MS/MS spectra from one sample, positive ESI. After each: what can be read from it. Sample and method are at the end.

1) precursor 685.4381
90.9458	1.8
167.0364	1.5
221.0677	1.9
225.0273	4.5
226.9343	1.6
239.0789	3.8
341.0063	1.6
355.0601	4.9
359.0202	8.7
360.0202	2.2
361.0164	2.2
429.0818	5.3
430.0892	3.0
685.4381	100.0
Best ion formula, uncertain: C42H63NaO4P+. This ion alone may not settle the call. Observed at 8.9 min.

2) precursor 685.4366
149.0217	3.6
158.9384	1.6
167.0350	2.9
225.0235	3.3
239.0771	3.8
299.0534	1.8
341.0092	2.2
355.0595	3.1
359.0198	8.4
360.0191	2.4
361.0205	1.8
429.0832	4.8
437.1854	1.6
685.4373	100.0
Best ion formula, uncertain: C42H63NaO4P+. This ion alone may not settle the call. Observed at 8.9 min.

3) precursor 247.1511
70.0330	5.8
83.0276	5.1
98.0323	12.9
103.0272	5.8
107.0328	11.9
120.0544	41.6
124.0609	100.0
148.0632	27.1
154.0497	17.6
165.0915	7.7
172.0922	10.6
No annotation. Observed at 6.2 min.

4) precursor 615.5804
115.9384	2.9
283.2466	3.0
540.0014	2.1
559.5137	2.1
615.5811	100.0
Best ion formula, uncertain: C38H76N2NaO2+. A better scan would help confirm this. Observed at 8.8 min.

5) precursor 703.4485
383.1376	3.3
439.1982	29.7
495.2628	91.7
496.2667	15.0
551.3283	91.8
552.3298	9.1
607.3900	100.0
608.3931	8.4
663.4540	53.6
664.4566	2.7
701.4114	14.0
Best ion formula, uncertain: C42H65NaO5P+. Observed at 8.4 min.

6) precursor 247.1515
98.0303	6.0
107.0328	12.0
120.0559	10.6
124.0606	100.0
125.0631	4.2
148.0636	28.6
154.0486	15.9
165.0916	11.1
No annotation. Observed at 6.4 min.

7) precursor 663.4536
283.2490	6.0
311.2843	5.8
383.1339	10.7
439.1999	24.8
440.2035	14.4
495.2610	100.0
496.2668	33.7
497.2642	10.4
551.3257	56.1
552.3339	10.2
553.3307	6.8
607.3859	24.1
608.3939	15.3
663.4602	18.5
The ion is C42H64O4P+. A better scan would help confirm this. Observed at 7.4 min.

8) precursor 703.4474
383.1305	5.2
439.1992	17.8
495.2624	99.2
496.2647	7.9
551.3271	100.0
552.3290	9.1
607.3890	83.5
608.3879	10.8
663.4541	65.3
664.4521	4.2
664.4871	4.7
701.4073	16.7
Best ion formula, uncertain: C42H65NaO5P+. Observed at 8.4 min.

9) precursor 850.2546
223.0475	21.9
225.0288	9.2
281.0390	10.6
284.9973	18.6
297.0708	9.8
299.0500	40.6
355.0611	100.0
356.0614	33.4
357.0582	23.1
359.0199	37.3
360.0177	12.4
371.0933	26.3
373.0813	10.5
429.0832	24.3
Best ion formula, uncertain: C42H44NO18+. This ion alone may not settle the call. Observed at 7.7 min.

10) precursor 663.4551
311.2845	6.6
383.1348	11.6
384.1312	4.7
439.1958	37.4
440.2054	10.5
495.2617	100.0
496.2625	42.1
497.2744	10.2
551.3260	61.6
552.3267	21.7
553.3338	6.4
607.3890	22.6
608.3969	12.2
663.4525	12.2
The ion is C42H64O4P+. A better scan would help confirm this. Observed at 7.3 min.

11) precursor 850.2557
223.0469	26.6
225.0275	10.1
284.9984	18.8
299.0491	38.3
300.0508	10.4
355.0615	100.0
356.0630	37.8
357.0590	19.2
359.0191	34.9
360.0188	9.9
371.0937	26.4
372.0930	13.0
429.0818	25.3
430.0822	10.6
Best ion formula, uncertain: C42H44NO18+. This ion alone may not settle the call. Observed at 7.6 min.

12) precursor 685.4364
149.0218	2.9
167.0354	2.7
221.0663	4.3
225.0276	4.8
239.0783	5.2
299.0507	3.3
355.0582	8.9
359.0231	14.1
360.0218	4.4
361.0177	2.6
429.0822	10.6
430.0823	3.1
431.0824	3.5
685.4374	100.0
Best ion formula, uncertain: C42H63NaO4P+. This ion alone may not settle the call. Observed at 8.8 min.

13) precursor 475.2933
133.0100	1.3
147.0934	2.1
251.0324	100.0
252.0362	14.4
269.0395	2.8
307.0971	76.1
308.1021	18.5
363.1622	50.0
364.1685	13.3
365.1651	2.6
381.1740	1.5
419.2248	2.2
Best ion formula, uncertain: C26H35N8O+. This ion alone may not settle the call. Much of the strong signal is not assigned to this ion. Observed at 5.7 min.

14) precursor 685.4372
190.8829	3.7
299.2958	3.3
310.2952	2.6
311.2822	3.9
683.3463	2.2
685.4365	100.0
Best ion formula, uncertain: C37H67O7P2+. A better scan would help confirm this. Observed at 7.2 min.

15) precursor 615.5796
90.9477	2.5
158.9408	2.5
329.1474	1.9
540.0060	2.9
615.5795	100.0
Best ion formula, uncertain: C38H76N2NaO2+. A better scan would help confirm this. Observed at 8.9 min.

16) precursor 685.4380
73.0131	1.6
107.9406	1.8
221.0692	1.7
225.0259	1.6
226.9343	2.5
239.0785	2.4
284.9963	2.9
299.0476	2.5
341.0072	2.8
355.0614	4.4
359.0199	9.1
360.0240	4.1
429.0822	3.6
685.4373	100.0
The ion is C42H63NaO4P+. This ion alone may not settle the call. Observed at 8.9 min.

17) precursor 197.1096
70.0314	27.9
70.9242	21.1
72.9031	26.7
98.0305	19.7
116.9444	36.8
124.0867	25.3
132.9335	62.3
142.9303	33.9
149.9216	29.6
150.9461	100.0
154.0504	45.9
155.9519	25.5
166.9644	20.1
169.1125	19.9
Reads as inorganic or metal-containing ion. A better scan would help confirm this. Observed at 9.4 min.

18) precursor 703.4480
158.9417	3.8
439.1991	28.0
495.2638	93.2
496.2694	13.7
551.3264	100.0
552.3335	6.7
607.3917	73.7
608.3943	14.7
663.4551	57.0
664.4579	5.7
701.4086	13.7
Best ion formula, uncertain: C42H65NaO5P+. Observed at 8.5 min.

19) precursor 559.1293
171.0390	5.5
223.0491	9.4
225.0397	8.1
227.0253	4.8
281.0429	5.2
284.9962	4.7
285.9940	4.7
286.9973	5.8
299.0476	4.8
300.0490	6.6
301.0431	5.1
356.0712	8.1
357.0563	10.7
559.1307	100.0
Best ion formula, uncertain: C26H25ClN6NaO3S+. A better scan would help confirm this. Observed at 6.2 min.
Chance of each structure for C26H25ClN6O3S [M+Na]+: N#CCCN(C1CCCC1)S(=O)(=O)c1ccc(Nc2ncc3c(n2)-c2ccc(Cl)cc2NC(=O)C3)cc1, p=0.08 | [C-]#[N+]CCN(C1CCCC1)S(=O)(=O)c1ccc(Nc2ncc3c(n2)-c2ccc(Cl)cc2NC(=O)C3)cc1, p=0.03 | other, p=0.89

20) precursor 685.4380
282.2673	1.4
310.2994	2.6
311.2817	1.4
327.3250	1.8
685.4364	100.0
Best ion formula, uncertain: C37H67O7P2+. A better scan would help confirm this. Observed at 7.2 min.

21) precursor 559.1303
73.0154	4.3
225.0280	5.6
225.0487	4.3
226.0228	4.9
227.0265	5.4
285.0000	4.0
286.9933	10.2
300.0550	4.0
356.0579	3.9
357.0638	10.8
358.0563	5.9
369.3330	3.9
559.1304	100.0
Best ion formula, uncertain: C26H25ClN6NaO3S+. A better scan would help confirm this. Observed at 6.2 min.
Chance of each structure for C26H25ClN6O3S [M+Na]+: N#CCCN(C1CCCC1)S(=O)(=O)c1ccc(Nc2ncc3c(n2)-c2ccc(Cl)cc2NC(=O)C3)cc1, p=0.08 | [C-]#[N+]CCN(C1CCCC1)S(=O)(=O)c1ccc(Nc2ncc3c(n2)-c2ccc(Cl)cc2NC(=O)C3)cc1, p=0.03 | other, p=0.89

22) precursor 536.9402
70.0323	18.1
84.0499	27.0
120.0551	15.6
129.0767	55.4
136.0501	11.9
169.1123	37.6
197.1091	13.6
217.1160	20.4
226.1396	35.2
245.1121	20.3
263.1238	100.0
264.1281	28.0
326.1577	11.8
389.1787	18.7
Small ions: 136.0501 C6H6N3O+. Observed at 9.4 min.

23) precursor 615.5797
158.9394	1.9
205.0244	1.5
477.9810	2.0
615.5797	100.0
Best ion formula, uncertain: C38H76N2NaO2+. A better scan would help confirm this. Observed at 8.9 min.

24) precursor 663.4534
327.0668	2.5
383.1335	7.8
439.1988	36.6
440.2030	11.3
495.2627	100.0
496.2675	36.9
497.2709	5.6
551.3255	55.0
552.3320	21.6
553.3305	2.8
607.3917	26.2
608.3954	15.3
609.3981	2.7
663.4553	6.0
The ion is C42H64O4P+. A better scan would help confirm this. Observed at 8.3 min.

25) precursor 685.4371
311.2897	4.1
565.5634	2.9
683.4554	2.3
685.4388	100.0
Best ion formula, uncertain: C37H67O7P2+. A better scan would help confirm this. Observed at 7.2 min.

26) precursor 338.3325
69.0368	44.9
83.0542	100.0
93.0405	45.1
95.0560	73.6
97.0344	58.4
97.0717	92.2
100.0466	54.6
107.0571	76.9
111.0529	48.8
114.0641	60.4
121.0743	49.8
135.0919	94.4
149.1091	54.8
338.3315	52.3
Small ions: 135.0919 C8H11N2+. Observed at 6.8 min.

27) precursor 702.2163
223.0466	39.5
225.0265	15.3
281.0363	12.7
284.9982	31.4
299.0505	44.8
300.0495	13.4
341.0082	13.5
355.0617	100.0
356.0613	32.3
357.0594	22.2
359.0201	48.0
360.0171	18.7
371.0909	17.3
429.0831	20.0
Unknown. Observed at 6.9 min.

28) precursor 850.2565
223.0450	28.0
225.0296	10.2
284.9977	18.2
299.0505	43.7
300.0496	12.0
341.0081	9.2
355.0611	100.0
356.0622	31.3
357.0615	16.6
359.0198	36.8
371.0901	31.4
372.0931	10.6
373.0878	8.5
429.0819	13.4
Best ion formula, uncertain: C42H44NO18+. This ion alone may not settle the call. Observed at 7.7 min.

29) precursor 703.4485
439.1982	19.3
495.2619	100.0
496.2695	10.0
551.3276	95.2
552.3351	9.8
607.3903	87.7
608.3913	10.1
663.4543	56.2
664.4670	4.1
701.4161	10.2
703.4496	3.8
Best ion formula, uncertain: C42H65NaO5P+. Observed at 8.5 min.

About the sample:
Organism listed for the study: Skin microbe isolates
MS platform: impact HD
Preparation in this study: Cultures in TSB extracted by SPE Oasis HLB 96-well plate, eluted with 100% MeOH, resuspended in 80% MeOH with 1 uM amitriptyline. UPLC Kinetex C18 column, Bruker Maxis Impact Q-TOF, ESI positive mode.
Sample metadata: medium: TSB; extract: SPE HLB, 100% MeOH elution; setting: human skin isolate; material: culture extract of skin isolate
Title: Human Skin Microbiome Isolates
Keywords: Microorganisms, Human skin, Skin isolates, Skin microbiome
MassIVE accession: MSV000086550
